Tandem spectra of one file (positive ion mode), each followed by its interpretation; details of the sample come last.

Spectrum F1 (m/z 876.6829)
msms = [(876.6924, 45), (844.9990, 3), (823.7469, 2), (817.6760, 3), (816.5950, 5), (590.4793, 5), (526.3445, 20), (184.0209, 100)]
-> Tentative composition C52H95NO7P+. This scan alone may not settle the call. It comes off at 1425 s.

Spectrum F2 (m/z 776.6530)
msms = [(759.5931, 5), (758.7571, 6), (652.6096, 13), (184.0763, 100, "C12H10NO+")]
-> Likely the lipid PC O-36:0 (C44H90NO7P, [M+H]+). It comes off at 1431 s.

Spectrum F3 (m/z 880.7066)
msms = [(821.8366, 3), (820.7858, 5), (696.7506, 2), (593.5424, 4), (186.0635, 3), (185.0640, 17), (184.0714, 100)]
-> Tentative composition C52H97NO7P+. The selected precursor is its M+2 isotope peak. It comes off at 1434 s.

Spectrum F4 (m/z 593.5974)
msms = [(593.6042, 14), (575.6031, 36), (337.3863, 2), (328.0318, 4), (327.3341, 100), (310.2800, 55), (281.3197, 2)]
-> Tentative composition C38H77N2O2+. It comes off at 1436 s.

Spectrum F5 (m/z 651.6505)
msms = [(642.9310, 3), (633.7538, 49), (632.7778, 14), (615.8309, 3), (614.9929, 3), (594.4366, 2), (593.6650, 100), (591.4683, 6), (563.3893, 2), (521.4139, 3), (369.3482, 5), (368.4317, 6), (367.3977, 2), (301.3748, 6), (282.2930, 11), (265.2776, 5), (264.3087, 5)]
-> Reads as inorganic or metal-containing ion. This scan alone may not settle the call. It comes off at 1437 s.

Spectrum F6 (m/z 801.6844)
msms = [(783.7841, 23), (783.0075, 3), (184.0369, 100, "C4H11NO5P+")]
-> Tentative composition C46H94N2O6P+. This scan alone may not settle the call. It comes off at 1439 s.

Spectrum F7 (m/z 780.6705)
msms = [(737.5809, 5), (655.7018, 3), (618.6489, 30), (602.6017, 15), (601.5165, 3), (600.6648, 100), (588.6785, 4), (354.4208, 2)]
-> The ion is C47H90NO7+. This scan alone may not settle the call. It comes off at 1440 s.

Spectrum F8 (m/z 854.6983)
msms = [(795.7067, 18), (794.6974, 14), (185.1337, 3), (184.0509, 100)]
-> Tentative composition C50H97NO7P+. This scan alone may not settle the call. It comes off at 1442 s.

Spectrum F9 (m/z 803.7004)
msms = [(785.7883, 10), (784.8611, 2), (185.0453, 2), (184.0842, 100, "C8H12N2O3+•")]
-> Tentatively the lipid SM 41:0;O2 (C46H95N2O6P, [M+H]+). This scan alone may not settle the call. It comes off at 1444 s.

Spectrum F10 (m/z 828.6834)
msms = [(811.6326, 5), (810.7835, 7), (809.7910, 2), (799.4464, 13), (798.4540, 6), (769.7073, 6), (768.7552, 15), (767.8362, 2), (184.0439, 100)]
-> The ion is C48H95NO7P+. This scan alone may not settle the call. It comes off at 1448 s.

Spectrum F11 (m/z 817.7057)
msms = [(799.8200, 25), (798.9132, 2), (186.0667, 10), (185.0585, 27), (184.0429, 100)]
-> Tentative composition C47H96N2O6P+. The selected precursor is its M+2 isotope peak. It comes off at 1454 s.

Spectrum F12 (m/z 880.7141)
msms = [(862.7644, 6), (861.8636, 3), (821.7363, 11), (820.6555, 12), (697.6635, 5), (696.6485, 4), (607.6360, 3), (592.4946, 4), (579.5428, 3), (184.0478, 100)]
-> Tentative composition C52H99NO7P+. This scan alone may not settle the call. It comes off at 1457 s.

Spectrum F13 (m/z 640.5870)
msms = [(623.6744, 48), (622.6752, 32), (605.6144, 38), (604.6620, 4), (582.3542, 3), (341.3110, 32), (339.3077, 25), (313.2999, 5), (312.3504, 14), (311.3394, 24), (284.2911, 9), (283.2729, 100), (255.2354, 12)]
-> The ion is C39H78NO5+. Some main peaks are unassigned, so the spectrum may be mixed. It comes off at 1459 s.

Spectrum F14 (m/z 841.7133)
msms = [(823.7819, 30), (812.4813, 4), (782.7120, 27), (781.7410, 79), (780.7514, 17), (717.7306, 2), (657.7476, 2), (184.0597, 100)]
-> Tentative composition C49H98N2O6P+. This scan alone may not settle the call. It comes off at 1460 s.

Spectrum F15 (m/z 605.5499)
msms = [(605.5512, 100, "C39H73O4+ precursor"), (587.5960, 5), (586.5931, 5), (341.3063, 2, "C21H41O3+"), (283.2828, 4), (282.2796, 8), (267.2685, 8, "C18H35O+"), (265.2693, 25), (264.2687, 37), (253.2729, 2), (252.2694, 4), (250.2532, 2), (249.2581, 3, "C18H33+"), (247.2423, 11, "C18H31+"), (237.2410, 2), (236.2376, 5), (177.1637, 2), (165.1642, 4, "C12H21+"), (163.1484, 4, "C12H19+"), (153.1274, 2, "C10H17O+"), (151.1484, 6, "C11H19+"), (149.1326, 11, "C11H17+"), (139.1118, 3, "C9H15O+"), (137.1327, 8, "C10H17+"), (135.1170, 21, "C10H15+"), (125.1326, 3, "C9H17+"), (123.1169, 17, "C9H15+"), (121.1012, 22, "C9H13+"), (111.1168, 15, "C8H15+"), (111.0804, 2, "C7H11O+"), (109.1012, 37, "C8H13+"), (107.0855, 6, "C8H11+"), (99.0802, 2), (97.1010, 29, "C7H13+"), (95.0853, 50, "C7H11+"), (93.0697, 6, "C7H9+")]
-> Tentative composition C39H73O4+. It comes off at 1460 s.

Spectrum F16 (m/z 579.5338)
msms = [(579.5349, 100, "C37H71O4+ precursor"), (453.2202, 1), (427.3305, 1), (267.2685, 7, "C18H35O+"), (249.2578, 2, "C18H33+"), (239.2370, 11, "C16H31O+"), (221.2264, 1, "C16H29+"), (179.1799, 1), (165.1639, 2, "C12H21+"), (151.1483, 3, "C11H19+"), (139.1491, 1), (137.1327, 8, "C10H17+"), (125.1325, 3, "C9H17+"), (123.1169, 15, "C9H15+"), (111.1167, 7, "C8H15+"), (109.1011, 24, "C8H13+"), (97.1009, 14, "C7H13+"), (95.0853, 33, "C7H11+")]
-> Tentative composition C37H71O4+. It comes off at 1460 s.

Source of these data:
Species: Homo sapiens
Instrument: LTQ Velos ETD
Method: LC-MS/MS lipidomics positive mode
Clinical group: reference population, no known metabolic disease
Material: blood plasma
Data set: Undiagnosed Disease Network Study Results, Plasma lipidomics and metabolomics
